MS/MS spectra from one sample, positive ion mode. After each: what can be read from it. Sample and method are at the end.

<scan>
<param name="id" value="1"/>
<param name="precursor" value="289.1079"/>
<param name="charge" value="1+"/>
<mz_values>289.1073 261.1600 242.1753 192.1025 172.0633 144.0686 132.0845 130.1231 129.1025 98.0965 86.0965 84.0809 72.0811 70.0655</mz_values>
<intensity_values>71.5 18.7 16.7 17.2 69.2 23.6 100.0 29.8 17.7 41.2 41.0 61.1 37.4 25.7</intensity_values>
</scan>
Small ions: 130.1231 C7H16NO+, 129.1025 C6H13N2O+, 98.0965 C6H12N+, 86.0965 C5H12N+, 84.0809 C5H10N+, 72.0811 C4H10N+, 70.0655 C4H8N+. Often a marker: 86.0965 (leucine or isoleucine immonium), 84.0809 (lysine or pipecolate immonium), 70.0655 (proline immonium); isomers are possible. tR 2.2 min.

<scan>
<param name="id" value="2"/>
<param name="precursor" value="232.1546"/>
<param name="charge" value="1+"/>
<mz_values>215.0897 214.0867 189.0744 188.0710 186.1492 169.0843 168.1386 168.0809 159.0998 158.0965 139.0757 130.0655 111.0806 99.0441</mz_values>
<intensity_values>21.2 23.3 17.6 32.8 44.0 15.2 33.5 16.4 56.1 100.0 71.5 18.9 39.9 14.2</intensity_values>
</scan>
Ion formula C11H22NO4+; adduct and structure open. This scan alone may not settle the call. tR 2.3 min.

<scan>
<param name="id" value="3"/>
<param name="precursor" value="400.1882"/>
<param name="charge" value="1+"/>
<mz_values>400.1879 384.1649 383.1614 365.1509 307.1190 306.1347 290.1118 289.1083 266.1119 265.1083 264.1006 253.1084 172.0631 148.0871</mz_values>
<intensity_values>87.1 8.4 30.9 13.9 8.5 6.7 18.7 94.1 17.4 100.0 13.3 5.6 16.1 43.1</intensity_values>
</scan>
[M+H]+ of C22H21N7O; best candidate, uncertain: Cn1c(CNc2ccc(C(=N)N)cc2)nc2cc(C(=O)Nc3ccccn3)ccc21. Likely class: Benzimidazoles. tR 2.3 min.
Structure candidates, most likely first: Cn1c(CNc2ccc(C(=N)N)cc2)nc2cc(C(=O)Nc3ccccn3)ccc21 as [M+H]+ 56%; Cn1c(CNc2ccc(C#N)cc2)nc2cc(C(=O)Nc3ccccn3)ccc21 as [M+NH4]+ 11%; other 33%
Annotated peaks: 148.0871 C8H10N3+; 172.0631 C10H8N2O+•; 253.1084 C14H13N4O+; 264.1006 C15H12N4O+•; 265.1083 C15H13N4O+; 289.1083 C17H13N4O+; 306.1347 C17H16N5O+; 365.1509 C22H17N6+; 383.1614 C22H19N6O+; 400.1879 precursor

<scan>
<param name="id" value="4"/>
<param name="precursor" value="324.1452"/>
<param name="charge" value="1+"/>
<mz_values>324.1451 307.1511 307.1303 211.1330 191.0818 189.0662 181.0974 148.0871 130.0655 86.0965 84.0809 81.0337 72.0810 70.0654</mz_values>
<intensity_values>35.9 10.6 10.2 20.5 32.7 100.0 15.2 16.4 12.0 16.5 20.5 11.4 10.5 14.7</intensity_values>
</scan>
Ion formula probably C16H22NO6+. This scan alone may not settle the call. Some main peaks are unassigned, so the spectrum may be mixed. tR 2.4 min.

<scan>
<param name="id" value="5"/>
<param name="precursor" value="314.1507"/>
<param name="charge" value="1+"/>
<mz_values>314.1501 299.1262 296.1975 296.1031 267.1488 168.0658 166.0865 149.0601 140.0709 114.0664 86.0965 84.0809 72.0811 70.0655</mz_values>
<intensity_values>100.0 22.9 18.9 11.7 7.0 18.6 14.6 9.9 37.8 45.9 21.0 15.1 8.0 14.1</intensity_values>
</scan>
Candidate ion formulas, none certain: C17H20N3O3+, score 0.12. Small ions: 168.0658 C8H10NO3+, 166.0865 C9H12NO2+, 140.0709 C7H10NO2+, 114.0664 C4H8N3O+, 86.0965 C5H12N+, 84.0809 C5H10N+, 72.0811 C4H10N+, 70.0655 C4H8N+. Often a marker: 86.0965 (leucine or isoleucine immonium), 84.0809 (lysine or pipecolate immonium), 70.0655 (proline immonium); isomers are possible. tR 2.4 min.

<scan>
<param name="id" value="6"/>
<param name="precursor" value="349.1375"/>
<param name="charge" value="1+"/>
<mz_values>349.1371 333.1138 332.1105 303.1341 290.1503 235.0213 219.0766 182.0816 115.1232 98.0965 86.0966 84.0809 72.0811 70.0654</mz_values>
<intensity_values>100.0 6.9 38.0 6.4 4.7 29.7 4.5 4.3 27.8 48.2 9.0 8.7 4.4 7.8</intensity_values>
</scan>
Ion formula probably C15H20F3N2O4+. tR 2.5 min.
Annotated peaks: 70.0654 C4H8N+; 72.0811 C4H10N+; 84.0809 C5H10N+; 86.0966 C5H12N+; 98.0965 C6H12N+; 115.1232 C6H15N2+; 235.0213 C9H6F3O4+; 332.1105 C15H17F3NO4+; 349.1371 precursor

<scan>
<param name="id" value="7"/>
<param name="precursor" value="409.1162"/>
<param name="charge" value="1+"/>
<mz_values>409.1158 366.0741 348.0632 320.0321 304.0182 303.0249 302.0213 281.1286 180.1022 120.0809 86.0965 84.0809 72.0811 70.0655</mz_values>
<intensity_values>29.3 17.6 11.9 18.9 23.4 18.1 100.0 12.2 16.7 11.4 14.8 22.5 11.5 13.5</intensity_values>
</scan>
Candidate ion formulas, none certain: C19H22ClN2O6+, score 0.21. Small ions: 120.0809 C8H10N+, 86.0965 C5H12N+, 84.0809 C5H10N+, 72.0811 C4H10N+, 70.0655 C4H8N+. Often a marker: 84.0809 (lysine or pipecolate immonium); isomers are possible. tR 2.6 min.

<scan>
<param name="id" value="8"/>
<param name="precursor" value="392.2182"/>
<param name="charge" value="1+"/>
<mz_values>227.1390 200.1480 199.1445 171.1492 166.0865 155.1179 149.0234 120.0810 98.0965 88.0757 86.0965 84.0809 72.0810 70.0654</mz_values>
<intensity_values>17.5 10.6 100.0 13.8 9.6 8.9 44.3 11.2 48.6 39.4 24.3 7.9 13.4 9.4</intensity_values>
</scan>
Ion formula probably C20H30N3O5+. tR 2.6 min.
Annotated peaks: 70.0654 C4H8N+; 72.0810 C4H10N+; 84.0809 C5H10N+; 86.0965 C5H12N+; 88.0757 C4H10NO+; 98.0965 C6H12N+; 120.0810 C8H10N+; 149.0234 C8H5O3+; 155.1179 C8H15N2O+; 166.0865 C9H12NO2+; 171.1492 C9H19N2O+; 199.1445 C10H19N2O2+; 227.1390 C11H19N2O3+

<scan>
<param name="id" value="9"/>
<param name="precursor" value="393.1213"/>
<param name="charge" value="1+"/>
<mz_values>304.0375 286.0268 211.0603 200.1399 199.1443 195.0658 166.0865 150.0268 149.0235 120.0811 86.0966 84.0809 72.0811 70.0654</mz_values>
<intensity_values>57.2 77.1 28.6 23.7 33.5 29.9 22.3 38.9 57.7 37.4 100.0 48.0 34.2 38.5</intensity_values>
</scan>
[M+H]+ of C19H21ClN2O5, probably CCOC(=O)c1c(COCCN)nc(C)c(C(=O)O)c1-c1ccccc1Cl. tR 2.7 min.
Structure candidates for C19H21ClN2O5 [M+H]+, most likely first: CCOC(=O)c1c(COCCN)nc(C)c(C(=O)O)c1-c1ccccc1Cl 71%; other 29%
Annotated peaks: 70.0654 C4H8N+; 72.0811 C4H10N+; 84.0809 C5H10N+; 86.0966 C5H12N+; 120.0811 C8H10N+; 149.0235 C8H5O3+; 166.0865 C9H12NO2+; 195.0658 C10H11O4+; 211.0603 C10H11O5+; 304.0375 C15H11ClNO4+

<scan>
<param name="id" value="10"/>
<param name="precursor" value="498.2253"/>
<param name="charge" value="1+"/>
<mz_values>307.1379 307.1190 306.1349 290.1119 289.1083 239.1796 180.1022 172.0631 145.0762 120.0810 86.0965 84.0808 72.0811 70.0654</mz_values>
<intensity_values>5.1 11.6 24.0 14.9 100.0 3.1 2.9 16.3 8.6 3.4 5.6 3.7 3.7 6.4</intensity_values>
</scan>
Small ions: 145.0762 C9H9N2+, 86.0965 C5H12N+, 70.0654 C4H8N+. tR 2.8 min.

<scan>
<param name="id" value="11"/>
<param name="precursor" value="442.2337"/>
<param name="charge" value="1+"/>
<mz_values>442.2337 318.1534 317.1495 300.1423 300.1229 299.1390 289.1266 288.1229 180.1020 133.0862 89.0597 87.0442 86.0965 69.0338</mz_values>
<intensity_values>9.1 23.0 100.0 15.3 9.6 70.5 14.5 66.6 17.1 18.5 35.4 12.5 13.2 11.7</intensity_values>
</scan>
Likely formula C24H31N3O5 ([M+H]+, ion C24H32N3O5+). tR 3.0 min.
Annotated peaks: 69.0338 C4H5O+; 86.0965 C5H12N+; 87.0442 C4H7O2+; 180.1020 C10H14NO2+; 288.1229 C16H18NO4+; 299.1390 C17H19N2O3+; 300.1229 C17H18NO4+; 317.1495 C17H21N2O4+; 442.2337 precursor

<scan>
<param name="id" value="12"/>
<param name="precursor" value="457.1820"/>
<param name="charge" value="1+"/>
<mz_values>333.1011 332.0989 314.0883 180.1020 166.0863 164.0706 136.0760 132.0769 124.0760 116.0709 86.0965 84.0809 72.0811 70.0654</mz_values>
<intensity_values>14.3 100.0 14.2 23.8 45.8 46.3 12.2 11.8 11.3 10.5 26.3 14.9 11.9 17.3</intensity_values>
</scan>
Candidate ion formulas, none certain: C20H29N2O10+, score 0.60. The first would be C20H28N2O10 as [M+H]+. Assuming C20H29N2O10+: assigned ions: 332.0989 C13H18NO9+, 314.0883 C13H16NO8+, 180.1020 C10H14NO2+, 166.0863 C9H12NO2+, 164.0706 C9H10NO2+, 136.0760 C8H10NO+, 124.0760 C7H10NO+, 116.0709 C5H10NO2+, 86.0965 C5H12N+, 84.0809 C5H10N+, 72.0811 C4H10N+, 70.0654 C4H8N+. tR 3.0 min.

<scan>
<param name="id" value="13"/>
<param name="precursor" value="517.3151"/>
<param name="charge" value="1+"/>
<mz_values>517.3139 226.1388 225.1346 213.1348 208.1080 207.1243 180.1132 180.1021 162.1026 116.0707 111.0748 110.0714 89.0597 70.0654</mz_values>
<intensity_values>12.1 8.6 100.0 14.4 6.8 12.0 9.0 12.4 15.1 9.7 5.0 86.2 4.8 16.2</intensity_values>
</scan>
Small ions: 162.1026 C9H12N3+, 116.0707 C5H10NO2+, 110.0714 C5H8N3+, 70.0654 C4H8N+. Often a marker: 110.0714 (histidine immonium), 70.0654 (proline immonium); isomers are possible. tR 3.0 min.

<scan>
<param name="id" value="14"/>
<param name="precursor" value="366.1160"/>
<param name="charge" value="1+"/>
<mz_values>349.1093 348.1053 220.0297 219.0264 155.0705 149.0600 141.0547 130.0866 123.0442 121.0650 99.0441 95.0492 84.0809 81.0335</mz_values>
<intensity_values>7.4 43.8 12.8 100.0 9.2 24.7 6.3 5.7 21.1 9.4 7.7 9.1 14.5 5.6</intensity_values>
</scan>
Candidate ion formulas, none certain: C15H21NNaO8+, score 0.45; C21H20NO3S+, score 0.36; C10H25NO11P+, score 0.17. Mass differences fit H2O to 348.1053. Small ions: 155.0705 C8H11O3+, 141.0547 C7H9O3+, 130.0866 C6H12NO2+, 123.0442 C7H7O2+, 121.0650 C8H9O+, 99.0441 C5H7O2+, 95.0492 C6H7O+, 84.0809 C5H10N+, 81.0335 C5H5O+. tR 3.0 min.

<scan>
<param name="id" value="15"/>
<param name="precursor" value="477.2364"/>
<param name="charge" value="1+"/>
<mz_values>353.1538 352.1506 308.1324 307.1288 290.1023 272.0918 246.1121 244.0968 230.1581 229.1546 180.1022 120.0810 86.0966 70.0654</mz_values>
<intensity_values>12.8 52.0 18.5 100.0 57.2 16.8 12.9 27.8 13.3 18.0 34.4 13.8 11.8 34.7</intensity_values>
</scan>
Small ions: 120.0810 C8H10N+, 86.0966 C5H12N+, 70.0654 C4H8N+. Often a marker: 70.0654 (proline immonium); isomers are possible. tR 3.1 min.

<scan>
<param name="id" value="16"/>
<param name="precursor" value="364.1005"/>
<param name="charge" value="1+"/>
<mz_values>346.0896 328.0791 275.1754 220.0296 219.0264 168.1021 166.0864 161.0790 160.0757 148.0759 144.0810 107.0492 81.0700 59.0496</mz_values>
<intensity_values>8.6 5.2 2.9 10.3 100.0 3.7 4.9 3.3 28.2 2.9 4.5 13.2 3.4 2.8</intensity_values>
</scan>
Candidate ion formulas, none certain: C15H19NNaO8+, score 0.40; C12H23KNO9+, score 0.29; C21H18NO3S+, score 0.27. Small ions: 107.0492 C7H7O+. tR 3.3 min.

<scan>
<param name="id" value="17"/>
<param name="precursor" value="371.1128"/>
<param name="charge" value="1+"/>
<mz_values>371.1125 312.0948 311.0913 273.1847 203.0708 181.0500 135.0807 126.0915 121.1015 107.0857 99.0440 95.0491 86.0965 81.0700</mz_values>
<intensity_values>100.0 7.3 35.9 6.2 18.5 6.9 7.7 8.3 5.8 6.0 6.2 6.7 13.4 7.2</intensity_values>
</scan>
Mass differences fit C2H4O2 to 311.0913. Small ions: 135.0807 C9H11O+, 126.0915 C7H12NO+, 121.1015 C9H13+, 107.0857 C8H11+, 99.0440 C5H7O2+, 95.0491 C6H7O+, 86.0965 C5H12N+, 81.0700 C6H9+. Often a marker: 86.0965 (leucine or isoleucine immonium); isomers are possible. tR 3.4 min.

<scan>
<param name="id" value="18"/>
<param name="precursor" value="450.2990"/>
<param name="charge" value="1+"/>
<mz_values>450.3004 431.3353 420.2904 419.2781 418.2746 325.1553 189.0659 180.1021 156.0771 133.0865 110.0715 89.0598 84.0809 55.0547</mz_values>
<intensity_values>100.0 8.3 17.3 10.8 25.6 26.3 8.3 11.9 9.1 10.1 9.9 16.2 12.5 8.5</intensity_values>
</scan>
Small ions: 156.0771 C6H10N3O2+, 133.0865 C6H13O3+, 110.0715 C5H8N3+, 89.0598 C4H9O2+, 84.0809 C5H10N+, 55.0547 C4H7+. Often a marker: 133.0865 (polyethylene glycol unit), 110.0715 (histidine immonium), 89.0598 (polyethylene glycol unit); isomers are possible. tR 3.5 min.

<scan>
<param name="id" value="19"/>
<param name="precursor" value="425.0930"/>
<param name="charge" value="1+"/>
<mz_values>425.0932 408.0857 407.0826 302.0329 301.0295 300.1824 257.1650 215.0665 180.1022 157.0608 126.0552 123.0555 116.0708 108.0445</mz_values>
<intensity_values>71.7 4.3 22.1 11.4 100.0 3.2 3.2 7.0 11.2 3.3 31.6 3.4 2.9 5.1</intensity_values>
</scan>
Mass differences fit H2O to 407.0826. Small ions: 126.0552 C6H8NO2+, 108.0445 C6H6NO+. tR 3.5 min.

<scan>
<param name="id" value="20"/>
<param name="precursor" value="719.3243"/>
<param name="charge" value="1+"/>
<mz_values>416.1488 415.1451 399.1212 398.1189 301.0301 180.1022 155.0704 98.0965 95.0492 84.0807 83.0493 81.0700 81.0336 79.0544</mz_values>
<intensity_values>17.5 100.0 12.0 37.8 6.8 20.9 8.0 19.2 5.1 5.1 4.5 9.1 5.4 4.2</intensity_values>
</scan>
Ion formula probably C44H48ClN2O5+. tR 3.5 min.
Structure candidates for C44H47ClN2O5 [M+H]+, most likely first: CC1=C(C(=O)OCCC(c2ccccc2)c2ccccc2)C(c2cccc(Cl)c2)C(C(=O)OCc2ccccc2)=C(COCCN2CCCCC2)N1 36%; other 64%
Annotated peaks: 79.0544 C6H7+; 81.0336 C5H5O+; 81.0700 C6H9+; 83.0493 C5H7O+; 84.0807 C5H10N+; 95.0492 C6H7O+; 98.0965 C6H12N+; 155.0704 C8H11O3+; 180.1022 C10H14NO2+; 398.1189 C28H16NO2+; 415.1451 C28H19N2O2+

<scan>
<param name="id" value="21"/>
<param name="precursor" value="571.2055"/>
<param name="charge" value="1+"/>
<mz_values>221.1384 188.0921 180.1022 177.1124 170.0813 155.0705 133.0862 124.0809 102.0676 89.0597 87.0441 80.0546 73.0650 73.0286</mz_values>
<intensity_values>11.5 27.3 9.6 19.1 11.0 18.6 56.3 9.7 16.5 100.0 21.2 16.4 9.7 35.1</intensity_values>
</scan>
Small ions: 170.0813 C8H12NO3+, 155.0705 C8H11O3+, 133.0862 C6H13O3+, 89.0597 C4H9O2+, 87.0441 C4H7O2+, 73.0650 C4H9O+, 73.0286 C3H5O2+. Often a marker: 133.0862 (polyethylene glycol unit), 89.0597 (polyethylene glycol unit); isomers are possible. tR 3.6 min.

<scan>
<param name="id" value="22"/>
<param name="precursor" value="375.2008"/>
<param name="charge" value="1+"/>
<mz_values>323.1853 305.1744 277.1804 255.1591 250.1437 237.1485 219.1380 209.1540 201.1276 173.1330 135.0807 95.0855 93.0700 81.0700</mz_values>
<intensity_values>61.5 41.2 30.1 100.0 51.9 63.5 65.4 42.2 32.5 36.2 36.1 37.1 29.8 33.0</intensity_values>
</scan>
Likely formula C18H30O8 ([M+H]+, ion C18H31O8+). tR 3.6 min.
Annotated peaks: 81.0700 C6H9+; 93.0700 C7H9+; 95.0855 C7H11+; 135.0807 C9H11O+; 173.1330 C13H17+; 201.1276 C14H17O+; 209.1540 C13H21O2+; 237.1485 C14H21O3+; 255.1591 C14H23O4+; 277.1804 C17H25O3+

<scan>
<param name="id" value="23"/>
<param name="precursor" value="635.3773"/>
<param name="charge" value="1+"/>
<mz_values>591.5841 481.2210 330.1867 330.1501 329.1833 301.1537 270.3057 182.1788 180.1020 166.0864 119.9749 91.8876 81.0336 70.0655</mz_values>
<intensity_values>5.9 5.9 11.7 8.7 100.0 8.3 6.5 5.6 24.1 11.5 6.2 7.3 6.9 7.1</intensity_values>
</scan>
Small ions: 166.0864 C9H12NO2+, 81.0336 C5H5O+, 70.0655 C4H8N+. tR 3.7 min.

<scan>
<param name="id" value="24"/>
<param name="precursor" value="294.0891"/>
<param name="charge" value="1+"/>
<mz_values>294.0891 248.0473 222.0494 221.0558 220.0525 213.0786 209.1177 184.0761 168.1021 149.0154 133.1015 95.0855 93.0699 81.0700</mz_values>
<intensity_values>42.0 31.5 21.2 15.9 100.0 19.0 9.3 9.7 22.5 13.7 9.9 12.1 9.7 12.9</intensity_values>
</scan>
Ion formula probably C15H17ClNO3+. tR 3.7 min.
Annotated peaks: 81.0700 C6H9+; 93.0699 C7H9+; 95.0855 C7H11+; 133.1015 C10H13+; 149.0154 C9H6Cl+; 168.1021 C9H14NO2+; 184.0761 C12H10NO+; 213.0786 C13H11NO2+•; 220.0525 C12H11ClNO+; 248.0473 C13H11ClNO2+; 294.0891 precursor

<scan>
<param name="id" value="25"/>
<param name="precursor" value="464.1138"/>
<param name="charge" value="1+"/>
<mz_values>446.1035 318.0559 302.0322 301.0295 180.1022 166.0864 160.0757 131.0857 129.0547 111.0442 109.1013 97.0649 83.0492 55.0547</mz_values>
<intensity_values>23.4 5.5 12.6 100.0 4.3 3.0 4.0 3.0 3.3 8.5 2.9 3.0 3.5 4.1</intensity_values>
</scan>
Candidate ion formulas, none certain: C28H18NO6+, score 0.73; C22H24Cl2N3O4+, score 0.10. Assuming C28H18NO6+: assigned ions: 446.1035 C28H16NO5+, 111.0442 C6H7O2+. Mass differences fit H2O to 446.1035. tR 3.8 min.

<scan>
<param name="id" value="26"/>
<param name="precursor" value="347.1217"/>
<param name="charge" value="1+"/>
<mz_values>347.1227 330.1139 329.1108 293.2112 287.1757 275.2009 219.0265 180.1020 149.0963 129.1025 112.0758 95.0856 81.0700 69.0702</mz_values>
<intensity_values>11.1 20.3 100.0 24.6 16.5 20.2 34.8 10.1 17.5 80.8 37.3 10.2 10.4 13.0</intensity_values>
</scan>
Ion formula probably C15H18F3N2O4+. tR 3.8 min.
Structure candidates for C15H17F3N2O4 [M+H]+, most likely first: meta-O-Dealkylated flecainide lactam, O=C1CCCC(CNC(=O)c2cc(O)ccc2OCC(F)(F)F)N1 38%; other 62%
Annotated peaks: 69.0702 C5H9+; 81.0700 C6H9+; 95.0856 C7H11+; 112.0758 C6H10NO+; 129.1025 C6H13N2O+; 149.0963 C10H13O+; 180.1020 C10H14NO2+; 329.1108 C15H16F3N2O3+; 347.1227 precursor

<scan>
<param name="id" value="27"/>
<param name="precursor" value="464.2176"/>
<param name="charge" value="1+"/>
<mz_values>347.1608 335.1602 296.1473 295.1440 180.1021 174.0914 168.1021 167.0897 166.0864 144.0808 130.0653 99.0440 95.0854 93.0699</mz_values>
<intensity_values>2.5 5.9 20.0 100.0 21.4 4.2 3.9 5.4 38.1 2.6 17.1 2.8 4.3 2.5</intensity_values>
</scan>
Likely formula C26H29N3O5 ([M+H]+, ion C26H30N3O5+). tR 3.9 min.
Structure candidates for C26H29N3O5 [M+H]+, most likely first: Cc1c(O)[nH]c(Cc2[nH]c(Cc3c[nH]c4ccccc34)c(C)c2CCC(=O)O)c1CCC(=O)O (in silico) 7%; Cc1c(O)[nH]c(Cc2[nH]c(Cc3cc4ccccc4[nH]3)c(C)c2CCC(=O)O)c1CCC(=O)O (in silico) 6%; other 87%
Annotated peaks: 95.0854 C7H11+; 130.0653 C9H8N+; 166.0864 C9H12NO2+; 174.0914 C11H12NO+; 180.1021 C10H14NO2+; 295.1440 C18H19N2O2+; 335.1602 C17H23N2O5+

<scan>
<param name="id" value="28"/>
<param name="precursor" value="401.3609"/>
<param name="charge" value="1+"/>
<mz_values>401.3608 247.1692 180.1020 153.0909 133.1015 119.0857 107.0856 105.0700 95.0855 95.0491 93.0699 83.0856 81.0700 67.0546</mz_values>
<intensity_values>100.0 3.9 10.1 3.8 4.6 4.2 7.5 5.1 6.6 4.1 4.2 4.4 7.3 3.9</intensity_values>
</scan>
Small ions: 133.1015 C10H13+, 119.0857 C9H11+, 107.0856 C8H11+, 105.0700 C8H9+, 95.0855 C7H11+, 95.0491 C6H7O+, 93.0699 C7H9+, 83.0856 C6H11+, 81.0700 C6H9+, 67.0546 C5H7+. tR 3.9 min.

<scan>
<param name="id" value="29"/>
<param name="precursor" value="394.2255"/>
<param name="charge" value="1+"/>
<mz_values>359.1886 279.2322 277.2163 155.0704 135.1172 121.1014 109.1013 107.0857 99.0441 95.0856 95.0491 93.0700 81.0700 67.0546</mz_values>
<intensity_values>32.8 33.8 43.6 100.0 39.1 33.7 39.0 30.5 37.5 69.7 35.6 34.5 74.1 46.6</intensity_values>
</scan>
Likely formula C18H32O6S ([M+NH4]+, ion C18H36NO6S+). tR 4.0 min.
Annotated peaks: 67.0546 C5H7+; 81.0700 C6H9+; 93.0700 C7H9+; 95.0491 C6H7O+; 95.0856 C7H11+; 99.0441 C5H7O2+; 107.0857 C8H11+; 109.1013 C8H13+; 121.1014 C9H13+; 135.1172 C10H15+; 155.0704 C8H11O3+; 359.1886 C18H31O5S+

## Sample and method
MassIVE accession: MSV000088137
